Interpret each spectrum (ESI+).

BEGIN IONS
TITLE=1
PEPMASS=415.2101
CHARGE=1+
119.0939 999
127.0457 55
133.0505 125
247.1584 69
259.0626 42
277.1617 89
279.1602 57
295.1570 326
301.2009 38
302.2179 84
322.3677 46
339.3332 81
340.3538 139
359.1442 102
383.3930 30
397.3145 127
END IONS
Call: Best ion formula, uncertain: C24H31O6+. A better scan would help confirm this. Much of the strong signal is not assigned to this ion. RT 11.6 min.

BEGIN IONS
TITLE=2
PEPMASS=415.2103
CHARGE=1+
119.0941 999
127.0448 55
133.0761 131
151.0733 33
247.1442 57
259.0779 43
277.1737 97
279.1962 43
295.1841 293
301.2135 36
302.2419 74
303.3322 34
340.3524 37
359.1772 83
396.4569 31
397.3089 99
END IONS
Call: Best ion formula, uncertain: C24H31O6+. A better scan would help confirm this. Much of the strong signal is not assigned to this ion. RT 11.5 min.

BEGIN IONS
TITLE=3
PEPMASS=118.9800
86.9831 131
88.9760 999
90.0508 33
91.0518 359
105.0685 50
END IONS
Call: Reads as inorganic or metal-containing ion. A better scan would help confirm this. RT 11.6 min.

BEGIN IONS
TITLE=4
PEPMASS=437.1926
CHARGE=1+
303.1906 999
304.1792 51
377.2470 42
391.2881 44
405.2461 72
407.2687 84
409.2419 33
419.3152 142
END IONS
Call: Best ion formula, uncertain: C24H30NaO6+. This ion alone may not settle the call. RT 11.6 min.

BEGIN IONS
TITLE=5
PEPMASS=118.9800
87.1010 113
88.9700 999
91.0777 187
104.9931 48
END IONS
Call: Reads as inorganic or metal-containing ion. A better scan would help confirm this. RT 11.6 min.

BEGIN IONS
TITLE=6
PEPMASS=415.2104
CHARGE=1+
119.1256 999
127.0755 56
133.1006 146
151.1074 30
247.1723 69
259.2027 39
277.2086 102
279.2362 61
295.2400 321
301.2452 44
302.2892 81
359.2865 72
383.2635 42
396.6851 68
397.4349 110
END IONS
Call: Best ion formula, uncertain: C24H31O6+. A better scan would help confirm this. Much of the strong signal is not assigned to this ion. RT 11.6 min.

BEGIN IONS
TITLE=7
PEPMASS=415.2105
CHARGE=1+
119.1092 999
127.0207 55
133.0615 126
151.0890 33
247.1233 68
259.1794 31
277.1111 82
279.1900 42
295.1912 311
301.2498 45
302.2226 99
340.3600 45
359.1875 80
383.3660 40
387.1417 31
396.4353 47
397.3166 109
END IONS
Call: Best ion formula, uncertain: C24H31O6+. A better scan would help confirm this. Much of the strong signal is not assigned to this ion. RT 11.6 min.

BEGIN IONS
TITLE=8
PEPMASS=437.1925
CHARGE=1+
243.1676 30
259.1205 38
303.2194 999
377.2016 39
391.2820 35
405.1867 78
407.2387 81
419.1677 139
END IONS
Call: Best ion formula, uncertain: C24H30NaO6+. This ion alone may not settle the call. Much of the strong signal is not assigned to this ion. RT 11.5 min.

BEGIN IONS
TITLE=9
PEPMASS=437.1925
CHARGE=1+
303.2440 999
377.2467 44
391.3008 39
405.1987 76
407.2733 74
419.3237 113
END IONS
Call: Best ion formula, uncertain: C24H30NaO6+. This ion alone may not settle the call. Much of the strong signal is not assigned to this ion. RT 11.6 min.

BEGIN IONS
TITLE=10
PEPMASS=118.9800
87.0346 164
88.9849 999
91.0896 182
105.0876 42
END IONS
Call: Reads as inorganic or metal-containing ion. A better scan would help confirm this. RT 11.5 min.

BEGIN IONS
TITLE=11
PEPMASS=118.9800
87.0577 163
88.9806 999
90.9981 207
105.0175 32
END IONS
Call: Reads as inorganic or metal-containing ion. A better scan would help confirm this. RT 11.6 min.

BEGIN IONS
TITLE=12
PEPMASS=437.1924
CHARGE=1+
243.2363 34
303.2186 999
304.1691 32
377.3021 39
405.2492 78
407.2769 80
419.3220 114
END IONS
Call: Best ion formula, uncertain: C24H30NaO6+. This ion alone may not settle the call. Much of the strong signal is not assigned to this ion. RT 11.5 min.

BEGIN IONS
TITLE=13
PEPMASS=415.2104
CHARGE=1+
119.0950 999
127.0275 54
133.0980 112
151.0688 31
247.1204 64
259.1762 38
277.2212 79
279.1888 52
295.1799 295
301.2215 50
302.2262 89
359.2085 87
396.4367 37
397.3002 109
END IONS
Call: Best ion formula, uncertain: C24H31O6+. A better scan would help confirm this. Much of the strong signal is not assigned to this ion. RT 11.6 min.

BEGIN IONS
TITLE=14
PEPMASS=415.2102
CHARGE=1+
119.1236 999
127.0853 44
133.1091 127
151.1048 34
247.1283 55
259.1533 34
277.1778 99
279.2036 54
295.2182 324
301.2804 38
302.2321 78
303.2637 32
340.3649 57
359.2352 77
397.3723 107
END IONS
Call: Best ion formula, uncertain: C24H31O6+. A better scan would help confirm this. Much of the strong signal is not assigned to this ion. RT 11.6 min.

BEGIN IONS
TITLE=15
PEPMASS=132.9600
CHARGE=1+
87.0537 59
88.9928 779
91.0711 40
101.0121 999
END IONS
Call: Reads as inorganic or metal-containing ion. A better scan would help confirm this. RT 11.6 min.

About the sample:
Sample origin: Homo sapiens
Acquired on: LTQ Orbitrap Velos (Thermo Scientific)
Run details: material: maternal plasma
Dataset: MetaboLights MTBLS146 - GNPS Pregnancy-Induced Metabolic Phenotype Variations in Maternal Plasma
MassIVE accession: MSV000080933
